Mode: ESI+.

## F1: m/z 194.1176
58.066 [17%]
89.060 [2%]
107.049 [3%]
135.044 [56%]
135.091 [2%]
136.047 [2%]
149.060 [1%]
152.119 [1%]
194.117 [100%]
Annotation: Ion C11H16NO2+, likely [M]+ of C11H16NO2; structure open. Retention 5.5 min.
Peak formulas, by exact mass: m/z 58.066 C3H8N+ | m/z 107.049 C7H7O+ (C4H9NO lost) | m/z 135.044 C8H7O2+ (C3H9N lost) | m/z 194.117 C11H16NO2+ precursor
Candidates for C11H16NO2 [M]+, with the chance of each: (4-carboxyphenyl)methyl-trimethylazanium, C[N+](C)(C)Cc1ccc(C(=O)O)cc1 (0.57) | (3-carboxyphenyl)methyl-trimethylazanium, C[N+](C)(C)Cc1cccc(C(=O)O)c1 (0.06) | none of these (0.37)

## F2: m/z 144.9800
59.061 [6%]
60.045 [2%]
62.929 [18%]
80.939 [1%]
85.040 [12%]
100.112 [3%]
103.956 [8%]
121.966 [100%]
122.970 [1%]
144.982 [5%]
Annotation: Reads as inorganic or metal-containing ion. This scan alone may not settle the call. Retention 5.5 min.

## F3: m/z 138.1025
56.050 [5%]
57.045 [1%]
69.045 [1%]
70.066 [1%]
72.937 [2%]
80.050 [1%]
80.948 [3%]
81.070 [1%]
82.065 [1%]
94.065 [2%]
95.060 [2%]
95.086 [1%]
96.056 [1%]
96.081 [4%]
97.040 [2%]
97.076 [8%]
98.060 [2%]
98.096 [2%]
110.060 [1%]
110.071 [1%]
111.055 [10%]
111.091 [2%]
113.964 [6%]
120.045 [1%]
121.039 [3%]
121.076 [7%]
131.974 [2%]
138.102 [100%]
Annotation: Best ion formula, uncertain: C7H12N3+. Retention 5.5 min.
Peak formulas, by exact mass: m/z 56.050 C3H6N+ (C4H6N2 lost) | m/z 57.045 C2H5N2+ (C5H7N lost) | m/z 69.045 C3H5N2+ (C4H7N lost) | m/z 70.066 C4H8N+ (C3H4N2 lost) | m/z 80.050 C5H6N+ (C2H6N2 lost) | m/z 81.070 C6H9+ (CH3N3 lost) | m/z 82.065 C5H8N+ (C2H4N2 lost) | m/z 94.065 C6H8N+ (CH4N2 lost) | m/z 95.060 C5H7N2+ (C2H5N lost) | m/z 96.056 C4H6N3+ (C3H6 lost) | m/z 96.081 C6H10N+ (CH2N2 lost) | m/z 97.076 C5H9N2+ (C2H3N lost) | m/z 98.096 C6H12N+ (CN2 lost) | m/z 110.071 C5H8N3+ (C2H4 lost) | m/z 111.091 C6H11N2+ (HCN lost) | m/z 121.076 C7H9N2+ (NH3 lost) | m/z 138.102 C7H12N3+ precursor

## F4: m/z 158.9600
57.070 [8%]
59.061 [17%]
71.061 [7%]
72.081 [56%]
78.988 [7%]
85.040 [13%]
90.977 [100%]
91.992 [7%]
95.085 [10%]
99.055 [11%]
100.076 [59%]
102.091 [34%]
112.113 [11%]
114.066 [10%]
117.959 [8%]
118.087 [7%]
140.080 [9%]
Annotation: Reads as inorganic or metal-containing ion. This scan alone may not settle the call. Retention 5.5 min.

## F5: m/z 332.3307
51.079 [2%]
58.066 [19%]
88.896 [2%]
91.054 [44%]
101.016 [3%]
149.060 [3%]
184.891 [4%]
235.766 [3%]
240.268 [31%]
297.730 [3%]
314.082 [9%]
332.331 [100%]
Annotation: Likely Benzyl-dimethyl-tetradecylammonium, CCCCCCCCCCCCCC[N+](C)(C)Cc1ccccc1 or a close isomer (C23H42N, [M]+). Class: Benzene and substituted derivatives. Retention 5.6 min.
Peak formulas, by exact mass: m/z 58.066 C3H8N+ | m/z 91.054 C7H7+ | m/z 240.268 C16H34N+ (C7H8 lost) | m/z 332.331 C23H42N+ precursor
Candidates for C23H42N [M]+, with the chance of each: Benzyl-dimethyl-tetradecylammonium, CCCCCCCCCCCCCC[N+](C)(C)Cc1ccccc1 (0.84) | none of these (0.16)

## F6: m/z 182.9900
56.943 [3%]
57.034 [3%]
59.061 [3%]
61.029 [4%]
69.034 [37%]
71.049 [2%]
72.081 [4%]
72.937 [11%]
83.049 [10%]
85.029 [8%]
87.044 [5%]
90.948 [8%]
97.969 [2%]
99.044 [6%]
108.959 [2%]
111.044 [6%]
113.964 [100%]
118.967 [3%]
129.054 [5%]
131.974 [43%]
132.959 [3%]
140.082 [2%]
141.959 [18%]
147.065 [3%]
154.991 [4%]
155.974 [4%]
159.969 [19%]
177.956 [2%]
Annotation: Reads as inorganic or metal-containing ion. This scan alone may not settle the call. Retention 5.6 min.

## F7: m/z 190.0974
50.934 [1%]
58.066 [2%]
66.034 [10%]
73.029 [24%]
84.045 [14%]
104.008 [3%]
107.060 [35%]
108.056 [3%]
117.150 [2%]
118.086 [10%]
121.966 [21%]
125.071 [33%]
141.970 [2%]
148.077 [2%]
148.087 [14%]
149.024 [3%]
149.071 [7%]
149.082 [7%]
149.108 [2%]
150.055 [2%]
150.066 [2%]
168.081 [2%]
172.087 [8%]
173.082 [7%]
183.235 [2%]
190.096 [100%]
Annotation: Ion C10H12N3O+, likely [M+H]+ of C10H11N3O; structure open. Retention 5.6 min.
Peak formulas, by exact mass: m/z 58.066 C3H8N+ | m/z 66.034 C4H4N+ | m/z 84.045 C4H6NO+ | m/z 107.060 C6H7N2+ (C4H5NO lost) | m/z 108.056 C5H6N3+ (C5H6O lost) | m/z 125.071 C6H9N2O+ (C4H3N lost) | m/z 148.087 C8H10N3+ (C2H2O lost) | m/z 149.071 C8H9N2O+ (C2H3N lost) | m/z 150.066 C7H8N3O+ (C3H4 lost) | m/z 172.087 C10H10N3+ (H2O lost) | m/z 190.096 C10H12N3O+ precursor
Candidates for C10H11N3O [M+H]+, with the chance of each: Cc1cc(C)n2c(=O)cc(C)nc2n1 (in silico) (0.12) | none of these (0.88)

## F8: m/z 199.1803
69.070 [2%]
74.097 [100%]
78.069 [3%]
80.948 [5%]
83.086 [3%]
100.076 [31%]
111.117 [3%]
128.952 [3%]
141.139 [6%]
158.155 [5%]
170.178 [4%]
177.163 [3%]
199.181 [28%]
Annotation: Ion C11H23N2O+, likely [M+H]+ of C11H22N2O; structure open. Retention 5.6 min.
Peak formulas, by exact mass: m/z 74.097 C4H12N+ | m/z 100.076 C5H10NO+ (C6H13N lost) | m/z 141.139 C8H17N2+ (C3H6O lost) | m/z 158.155 C9H20NO+ (C2H3N lost) | m/z 199.181 C11H23N2O+ precursor
Candidates for C11H22N2O [M+H]+, with the chance of each: 3-cyclohexyl-1,1-diethylurea, CCN(CC)C(=O)NC1CCCCC1 (0.36) | none of these (0.64)

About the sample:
Source given for the study: environmental samples
Acquired on: Q Exactive
Preparation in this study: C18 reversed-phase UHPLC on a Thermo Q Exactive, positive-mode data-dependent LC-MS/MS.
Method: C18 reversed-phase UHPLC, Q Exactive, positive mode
Title: EMP 500 Metabolomics
Keywords: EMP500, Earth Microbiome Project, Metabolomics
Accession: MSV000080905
